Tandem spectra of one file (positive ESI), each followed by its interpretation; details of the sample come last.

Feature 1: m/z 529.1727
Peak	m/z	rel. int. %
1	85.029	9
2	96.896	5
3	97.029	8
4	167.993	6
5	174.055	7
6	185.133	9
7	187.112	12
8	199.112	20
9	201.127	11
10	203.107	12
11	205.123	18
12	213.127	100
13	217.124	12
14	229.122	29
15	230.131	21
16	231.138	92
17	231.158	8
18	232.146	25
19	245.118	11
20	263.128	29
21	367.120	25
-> Mass differences fit C6H10O5 to 367.120. By mass alone: 85.029 C4H5O2+. Observed at 172 s.

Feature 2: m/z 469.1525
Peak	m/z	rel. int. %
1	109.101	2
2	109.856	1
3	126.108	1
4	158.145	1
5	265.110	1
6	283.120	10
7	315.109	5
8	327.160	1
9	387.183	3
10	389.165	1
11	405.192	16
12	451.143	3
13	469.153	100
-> Mass differences fit H2O to 451.143. By mass alone: 109.101 C8H13+. Candidate ion formulas, none certain: C23H25N4O5S+, score 0.09. Observed at 165 s.

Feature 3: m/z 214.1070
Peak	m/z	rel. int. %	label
1	90.948	6
2	100.113	4	C6H14N+
3	131.929	5
4	133.007	4
5	141.055	22	C7H9O3+ loss of C3H7NO
6	146.092	6
7	149.961	13
8	150.025	8
9	153.019	4
10	169.049	100	C8H9O4+ loss of C2H7N
11	172.977	8
12	190.183	4
13	190.987	5
-> Ion formula probably C10H16NO4+. Estimated probability 0.80. Observed at 165 s.

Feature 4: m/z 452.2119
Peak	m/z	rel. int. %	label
1	149.060	7	C9H9O2+
2	177.054	20	C10H9O3+
3	195.065	15	C10H11O4+
4	209.081	100	C11H13O4+
5	227.091	2
-> Tentatively 7-O-Ethylmorroniside, CCOC1CC2C(C(=O)OC)=COC(OC3OC(CO)C(O)C(O)C3O)C2C(C)O1 or a related isomer (C19H30O11, [M+NH4]+). Class: Prenol lipids. Estimated probability 0.51. Observed at 170 s.
Candidates for C19H30O11 [M+NH4]+, with the chance of each: 7-O-Ethylmorroniside, CCOC1CC2C(C(=O)OC)=COC(OC3OC(CO)C(O)C(O)C3O)C2C(C)O1 (0.36) | Secologanin dimethyl acetal, C=CC1C(OC2OC(CO)C(O)C(O)C2O)OC=C(C(=O)OC)C1CC(OC)OC (0.04) | CCOC1CC(C)(O)C2C(OC3OC(CO)C(O)C(O)C3O)OC=C(C(=O)OC)C12 (in silico) (0.04) | CCOC1(C)CC(O)C2C(C(=O)OC)=COC(OC3OC(CO)C(O)C(O)C3O)C21 (in silico) (0.03) | something else (0.53)

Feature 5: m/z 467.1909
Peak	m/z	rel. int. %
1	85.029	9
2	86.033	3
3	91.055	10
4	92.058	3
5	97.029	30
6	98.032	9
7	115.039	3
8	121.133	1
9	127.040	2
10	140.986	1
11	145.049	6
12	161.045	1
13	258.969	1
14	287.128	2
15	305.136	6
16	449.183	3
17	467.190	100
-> By mass alone: 127.040 C6H7O3+, 115.039 C5H7O3+, 97.029 C5H5O2+, 91.055 C7H7+, 85.029 C4H5O2+. Observed at 167 s.

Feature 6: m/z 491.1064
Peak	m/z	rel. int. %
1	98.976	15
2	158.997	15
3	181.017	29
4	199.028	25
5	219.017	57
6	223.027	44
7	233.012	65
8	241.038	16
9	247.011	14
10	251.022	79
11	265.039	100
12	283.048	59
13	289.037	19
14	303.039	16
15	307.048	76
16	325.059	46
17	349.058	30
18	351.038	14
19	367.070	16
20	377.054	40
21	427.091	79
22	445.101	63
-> Likely metal adduct ion. Estimated probability 0.52. Observed at 170 s.

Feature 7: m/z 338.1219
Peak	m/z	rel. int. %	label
1	131.034	13	C5H7O4+
2	208.097	13	C11H14NO3+
3	247.057	63	C11H12NaO5+ loss of C3H9NO2
4	260.092	4
5	265.068	100	C11H14NaO6+ loss of C3H7NO
6	278.102	36	C14H16NO5+ loss of H5NaO2
7	297.094	67	C12H18NaO7+ loss of C2H3N
8	338.123	12	precursor
-> Ion formula probably C14H21NNaO7+. This ion alone may not settle the call. Estimated probability 0.56. Observed at 167 s.

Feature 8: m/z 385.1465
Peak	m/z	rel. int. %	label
1	93.070	5	C7H9+
2	97.029	5	C5H5O2+
3	121.101	10	C9H13+
4	161.094	2
5	177.054	4	C10H9O3+
6	200.115	4
7	203.053	59	C6H12NaO6+
8	205.083	20	C10H14NaO3+
9	209.080	3
10	217.123	9	C14H17O2+
11	218.125	15
12	228.109	6
13	245.117	10	C15H17O3+
14	246.120	26
15	323.143	3
16	367.135	60
17	385.146	100	precursor
-> Composition C16H26NaO9+; not identified further. Estimated probability 1.00. Observed at 172 s.

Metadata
Organism or sample type: Stachytarpheta cayennensis
Mass spectrometer: Q Exactive
Preparation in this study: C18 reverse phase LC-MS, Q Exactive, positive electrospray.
Sample: material: plant; latitude and longitude as deposited: 21.62 N, 158.01 W; extract: methanol-water (4:1); method: C18 reverse phase, positive mode, Q Exactive
Dataset: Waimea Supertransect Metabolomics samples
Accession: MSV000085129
